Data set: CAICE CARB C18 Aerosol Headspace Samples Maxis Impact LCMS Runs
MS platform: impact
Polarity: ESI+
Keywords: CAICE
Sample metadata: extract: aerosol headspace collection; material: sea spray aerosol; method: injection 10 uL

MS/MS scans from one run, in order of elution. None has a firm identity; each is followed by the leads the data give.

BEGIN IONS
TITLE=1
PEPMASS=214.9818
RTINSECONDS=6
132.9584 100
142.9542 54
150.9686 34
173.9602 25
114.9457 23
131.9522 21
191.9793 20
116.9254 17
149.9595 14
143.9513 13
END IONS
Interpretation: Likely inorganic or metal-containing ion. Estimated probability 0.80.

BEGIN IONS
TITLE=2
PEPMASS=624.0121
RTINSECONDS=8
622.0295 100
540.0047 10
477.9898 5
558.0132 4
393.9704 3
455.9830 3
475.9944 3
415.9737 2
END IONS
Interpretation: Likely inorganic or metal-containing ion. This scan alone may not settle the call. Estimated probability 0.78.

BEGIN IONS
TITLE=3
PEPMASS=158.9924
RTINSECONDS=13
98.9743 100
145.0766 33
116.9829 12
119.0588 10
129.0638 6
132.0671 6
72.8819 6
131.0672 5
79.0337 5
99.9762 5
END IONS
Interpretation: Likely inorganic or metal-containing ion. This scan alone may not settle the call. Estimated probability 0.73.

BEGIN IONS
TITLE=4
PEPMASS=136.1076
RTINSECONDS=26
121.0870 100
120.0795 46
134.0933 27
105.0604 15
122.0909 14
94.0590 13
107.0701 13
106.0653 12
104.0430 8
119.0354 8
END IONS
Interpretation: No confident match or formula.

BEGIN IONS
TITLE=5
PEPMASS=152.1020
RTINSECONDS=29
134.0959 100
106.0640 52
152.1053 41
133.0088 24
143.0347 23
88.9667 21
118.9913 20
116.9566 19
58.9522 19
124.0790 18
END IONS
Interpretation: Not annotated.

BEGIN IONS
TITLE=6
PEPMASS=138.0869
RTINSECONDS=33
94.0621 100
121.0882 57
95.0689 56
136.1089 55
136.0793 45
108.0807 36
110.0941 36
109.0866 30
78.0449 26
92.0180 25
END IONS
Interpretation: No annotation.

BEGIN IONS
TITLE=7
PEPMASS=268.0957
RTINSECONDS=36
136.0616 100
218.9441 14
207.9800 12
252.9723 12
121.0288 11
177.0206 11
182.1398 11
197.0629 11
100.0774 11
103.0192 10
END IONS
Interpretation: Low-mass fragments fit 100.0774 C5H10NO+.

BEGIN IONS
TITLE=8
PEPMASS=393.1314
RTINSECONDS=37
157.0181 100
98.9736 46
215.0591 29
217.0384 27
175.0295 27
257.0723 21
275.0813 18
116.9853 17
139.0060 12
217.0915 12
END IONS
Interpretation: Unknown.
